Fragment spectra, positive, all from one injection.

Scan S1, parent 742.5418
Dominant (>25%): [601.5199 [C39H69O4+]]
Intermediate (5-25%): [184.0728 [C5H15NO4P+]]
Call: Tentative composition C41H77NO8P+. Estimated probability 0.83. tR 6.6 min.

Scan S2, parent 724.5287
Dominant (>25%): [724.5311 [C41H75NO7P+ (precursor)] 361.2750 364.2624]
Intermediate (5-25%): [583.5093 [C39H67O3+]]
Minor (<5%): [484.2833 [C25H43NO6P+] 266.2845 [C18H36N+] 203.1791 [C15H23+] 706.5191 [C41H73NO6P+] 269.2274]
Call: Tentatively the lipid PE O-36:5 (C41H74NO7P, [M+H]+). Estimated probability 0.59. tR 6.8 min.

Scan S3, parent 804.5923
Dominant (>25%): [804.5900 [C47H83NO7P+ (precursor)]]
Intermediate (5-25%): [184.0729 [C5H15NO4P+]]
Minor (<5%): [745.4794 621.4841 478.3281 [C24H49NO6P+] 504.3475 663.5372 550.3304 676.4501]
Call: Tentative composition C47H83NO7P+. The call may need more than this one scan. Estimated probability 0.62. tR 6.8 min.

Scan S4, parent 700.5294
Dominant (>25%): [700.5286 [C39H75NO7P+ (precursor)] 337.2740 [C21H37O3+] 364.2615]
Intermediate (5-25%): [559.5087 [C37H67O3+]]
Minor (<5%): [460.2827 682.5193 266.2845]
Call: Tentatively the lipid PE O-34:3 (C39H74NO7P, [M+H]+). Estimated probability 0.58. tR 6.8 min.

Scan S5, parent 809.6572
Dominant (>25%): [809.6452 [C47H90N2O6P+ (precursor)] 184.0729 [C5H15NO4P+]]
Intermediate (5-25%): [750.5131 626.5199]
Minor (<5%): [604.5381 625.5165 146.9811]
Call: Ion C47H90N2O6P+, likely [M+H]+ of C47H89N2O6P; structure open. This scan alone may not settle the call. Estimated probability 0.71. tR 7.0 min.

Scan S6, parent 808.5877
Dominant (>25%): [808.5835 [C44H84NNaO8P+ (precursor)]]
Intermediate (5-25%): [749.5100 [C41H75NaO8P+] 625.5168]
Minor (<5%): [603.5346 184.0721 146.9806 [C2H5NaO4P+] 805.9761]
Call: Tentative composition C44H84NNaO8P+. Likely class: Glycerophospholipids. Estimated probability 0.64. tR 7.2 min.

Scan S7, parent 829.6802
Dominant (>25%): [829.6789 [C47H94N2O7P+ (precursor)] 184.0720 [C5H15NO4P+]]
Minor (<5%): [625.5143 808.5811 749.5073 603.5305 811.6635 [C47H92N2O6P+] 770.4836 86.0963]
Call: Tentative composition C47H94N2O7P+. Estimated probability 0.64. tR 7.2 min.

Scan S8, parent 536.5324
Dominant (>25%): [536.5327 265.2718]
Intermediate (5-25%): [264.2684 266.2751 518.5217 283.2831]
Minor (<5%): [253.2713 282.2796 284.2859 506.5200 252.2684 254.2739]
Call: Tentative composition C35H68NO2+. The selected precursor is its M+2 isotope peak. tR 7.2 min.

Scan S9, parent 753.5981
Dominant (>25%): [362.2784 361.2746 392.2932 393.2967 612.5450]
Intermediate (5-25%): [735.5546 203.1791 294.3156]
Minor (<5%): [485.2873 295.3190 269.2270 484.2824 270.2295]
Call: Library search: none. Formula candidates: C43H81N2O8+, score 0.08. tR 7.3 min.

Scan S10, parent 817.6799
Dominant (>25%): [817.6784 [C46H94N2O7P+ (precursor)] 184.0720 [C5H15NO4P+]]
Intermediate (5-25%): [758.5173]
Minor (<5%): [758.6053 [C43H85NO7P+] 634.5220 465.3462 [C23H50N2O5P+] 799.6692 [C46H92N2O6P+] 634.6118 [C41H80NO3+] 815.0283 610.5955 628.5988 185.0760 759.6379 759.5285 186.0778 506.3627 633.5222]
Call: Likely the lipid SM 41:1;O3 (C46H93N2O7P, [M+H]+). Estimated probability 0.74. tR 7.3 min.

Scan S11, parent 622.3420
Dominant (>25%): [605.3163 [C33H51O6P2+] 549.2534 [C29H43O6P2+]]
Intermediate (5-25%): [622.3344 [C33H54NO6P2+ (precursor)] 493.1892 [C25H35O6P2+] 335.1770 437.1289 [C21H27O6P2+]]
Minor (<5%): [271.2058]
Call: [M+NH4]+ of C33H50O6P2, probably Bis (2,4-di-tert-butylphenyl) pentaerythritol diphosphite, CC(C)(C)c1ccc(OP2OCC3(CO2)COP(Oc2ccc(C(C)(C)C)cc2C(C)(C)C)OC3)c(C(C)(C)C)c1. Estimated probability 0.71. tR 7.4 min.
Ranked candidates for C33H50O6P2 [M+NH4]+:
Bis (2,4-di-tert-butylphenyl) pentaerythritol diphosphite, CC(C)(C)c1ccc(OP2OCC3(CO2)COP(Oc2ccc(C(C)(C)C)cc2C(C)(C)C)OC3)c(C(C)(C)C)c1 71%
none of these 29%

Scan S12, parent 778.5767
Dominant (>25%): [778.5762 [C45H81NO7P+ (precursor)] 387.2894 [C25H39O3+]]
Intermediate (5-25%): [392.2922 637.5568 [C43H73O3+] 361.2733 [C23H37O3+] 418.3070]
Minor (<5%): [760.5576 [C45H79NO6P+] 389.3067 510.3008]
Call: Tentatively the lipid PE O-40:6 (C45H80NO7P, [M+H]+). Estimated probability 0.55. tR 7.4 min.

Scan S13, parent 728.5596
Dominant (>25%): [728.5615 [C41H79NO7P+ (precursor)] 337.2743 [C21H37O3+] 392.2933]
Intermediate (5-25%): [587.5407 [C39H71O3+]]
Minor (<5%): [339.2886 [C21H39O3+] 294.3160 [C20H40N+] 460.2843 710.5507]
Call: Tentatively the lipid PE O-36:3 (C41H78NO7P, [M+H]+). Estimated probability 0.52. tR 7.4 min.

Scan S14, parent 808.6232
Dominant (>25%): [808.6327 749.5069 625.5163 749.5635]
Intermediate (5-25%): [184.0721 [C5H15NO4P+] 625.5712]
Minor (<5%): [603.5356 [C39H71O4+] 146.9807 790.6565 748.5621 [C44H79NO6P+] 624.5701 [C42H74NO2+] 628.6027 [C42H78NO2+] 806.0099]
Call: Tentative composition C47H87NO7P+. Another ion of the same compound would help confirm this. Estimated probability 0.52. tR 7.6 min.

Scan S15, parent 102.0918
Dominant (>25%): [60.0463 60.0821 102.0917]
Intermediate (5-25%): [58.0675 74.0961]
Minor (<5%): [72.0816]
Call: Tentative composition C5H12NO+. tR 7.6 min.

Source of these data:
Run type: pooled QC
Study: Metabolomics Workbench ST000686 - GNPS - Lipodomics and Gestational bisphenol A (BPA) exposure
Accession: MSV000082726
